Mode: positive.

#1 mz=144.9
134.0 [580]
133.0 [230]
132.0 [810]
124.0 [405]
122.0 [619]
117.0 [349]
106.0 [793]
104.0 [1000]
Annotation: Likely inorganic or metal-containing ion. RT 8.6 min.

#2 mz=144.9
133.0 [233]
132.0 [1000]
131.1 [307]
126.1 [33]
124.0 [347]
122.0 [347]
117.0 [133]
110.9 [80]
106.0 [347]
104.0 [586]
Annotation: Likely inorganic or metal-containing ion. RT 8.2 min.

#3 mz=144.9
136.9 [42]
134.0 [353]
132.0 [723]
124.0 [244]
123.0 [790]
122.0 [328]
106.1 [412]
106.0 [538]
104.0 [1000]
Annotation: Likely inorganic or metal-containing ion. RT 8.1 min.

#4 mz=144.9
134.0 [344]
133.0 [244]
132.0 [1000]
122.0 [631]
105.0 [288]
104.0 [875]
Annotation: Likely inorganic or metal-containing ion. RT 8.5 min.

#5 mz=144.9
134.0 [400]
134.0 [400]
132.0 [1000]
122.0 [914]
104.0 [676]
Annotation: Likely inorganic or metal-containing ion. RT 7.9 min.

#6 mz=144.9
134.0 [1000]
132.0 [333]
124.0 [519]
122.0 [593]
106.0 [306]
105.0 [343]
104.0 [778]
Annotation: Likely inorganic or metal-containing ion. RT 8.2 min.

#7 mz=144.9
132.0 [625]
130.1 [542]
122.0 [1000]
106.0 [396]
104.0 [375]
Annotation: Likely inorganic or metal-containing ion. RT 7.3 min.

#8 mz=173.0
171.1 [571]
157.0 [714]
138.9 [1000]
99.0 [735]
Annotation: Likely inorganic or metal-containing ion. RT 2.2 min.

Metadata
Acquired on: maXis
Preparation in this study: Compounds diluted from 10 mM DMSO stock into methanol to 10 µM; Kinetex C18 column, 7 min water-acetonitrile gradient with 0.1% formic acid, Bruker maXis qTOF, positive ESI, data-dependent MS/MS.
Method: Bruker maXis qTOF, C18, positive ESI, data-dependent MS/MS
Material: Cyclo(tryptophyltryptophyl)
Extract: methanol
Run type: standard
Title: Pretwick Phytochemical Library (NIH)
Repository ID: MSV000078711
